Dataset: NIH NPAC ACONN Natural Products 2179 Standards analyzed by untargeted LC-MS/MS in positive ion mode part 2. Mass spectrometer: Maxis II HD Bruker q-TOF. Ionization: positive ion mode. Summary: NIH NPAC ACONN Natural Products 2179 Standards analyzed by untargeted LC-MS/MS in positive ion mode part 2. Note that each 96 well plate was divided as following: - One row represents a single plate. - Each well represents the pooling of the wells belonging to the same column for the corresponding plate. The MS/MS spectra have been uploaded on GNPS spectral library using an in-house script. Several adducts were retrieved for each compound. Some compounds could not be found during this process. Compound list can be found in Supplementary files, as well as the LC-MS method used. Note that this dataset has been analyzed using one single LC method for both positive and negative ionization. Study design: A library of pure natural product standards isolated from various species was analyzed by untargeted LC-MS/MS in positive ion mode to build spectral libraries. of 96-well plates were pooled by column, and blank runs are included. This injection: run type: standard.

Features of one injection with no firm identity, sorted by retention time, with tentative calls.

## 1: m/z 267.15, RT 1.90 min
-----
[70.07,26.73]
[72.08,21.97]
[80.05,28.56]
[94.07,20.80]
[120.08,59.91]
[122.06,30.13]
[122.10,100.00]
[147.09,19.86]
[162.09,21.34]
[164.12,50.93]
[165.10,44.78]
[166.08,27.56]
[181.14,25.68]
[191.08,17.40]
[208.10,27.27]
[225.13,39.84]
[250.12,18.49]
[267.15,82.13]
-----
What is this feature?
C12H19N4O3+; most likely C12H18N4O3 as [M+H]+. No structure assigned.

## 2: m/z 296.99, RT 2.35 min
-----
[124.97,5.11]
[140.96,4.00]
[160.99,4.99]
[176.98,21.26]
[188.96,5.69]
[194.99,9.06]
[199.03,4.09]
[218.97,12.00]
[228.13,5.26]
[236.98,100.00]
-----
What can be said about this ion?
Reads as inorganic or metal-containing ion.

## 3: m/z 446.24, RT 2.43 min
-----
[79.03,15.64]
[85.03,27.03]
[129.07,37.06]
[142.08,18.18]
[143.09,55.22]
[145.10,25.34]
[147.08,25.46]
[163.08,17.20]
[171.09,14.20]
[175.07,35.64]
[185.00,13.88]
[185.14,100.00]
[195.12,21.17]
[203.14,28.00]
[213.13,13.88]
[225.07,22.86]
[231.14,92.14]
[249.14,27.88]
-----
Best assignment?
C21H36NO9+; most likely C21H32O9 as [M+NH4]+. No structure assigned.
Structure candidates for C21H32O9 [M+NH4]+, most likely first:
C=C1C(=O)OC2CC(C)=C(C(C)CCCOC3OC(CO)C(O)C(O)C3O)C(O)C12: 0.14
not listed: 0.86

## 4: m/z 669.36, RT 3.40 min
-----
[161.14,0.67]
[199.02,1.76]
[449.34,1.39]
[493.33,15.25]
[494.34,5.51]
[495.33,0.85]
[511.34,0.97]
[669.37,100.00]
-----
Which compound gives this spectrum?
Best ion formula, uncertain: C36H54NaO10+.

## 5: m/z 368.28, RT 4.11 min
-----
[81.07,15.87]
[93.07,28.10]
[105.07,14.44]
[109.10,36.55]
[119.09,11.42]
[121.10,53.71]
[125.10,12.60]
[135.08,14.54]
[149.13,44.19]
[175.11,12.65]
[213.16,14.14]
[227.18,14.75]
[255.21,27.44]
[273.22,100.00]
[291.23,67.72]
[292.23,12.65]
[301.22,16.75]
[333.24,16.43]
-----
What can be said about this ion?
Likely C=C1CCC2C(C)(C(=O)OC)CCCC2(C)C1CCC(C)CC(=O)O or a close isomer (C21H34O4, [M+NH4]+). Likely class: Prenol lipids.
Structure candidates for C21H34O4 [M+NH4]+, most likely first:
C=C1CCC2C(C)(C(=O)OC)CCCC2(C)C1CCC(C)CC(=O)O: 0.43
not listed: 0.57

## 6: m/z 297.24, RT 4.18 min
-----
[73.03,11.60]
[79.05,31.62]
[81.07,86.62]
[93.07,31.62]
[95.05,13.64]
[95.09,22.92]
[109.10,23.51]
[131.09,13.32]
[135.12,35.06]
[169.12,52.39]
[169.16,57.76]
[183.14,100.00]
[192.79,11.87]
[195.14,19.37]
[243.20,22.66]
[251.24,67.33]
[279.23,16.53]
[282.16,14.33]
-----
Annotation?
Best ion formula, uncertain: C18H33O3+.
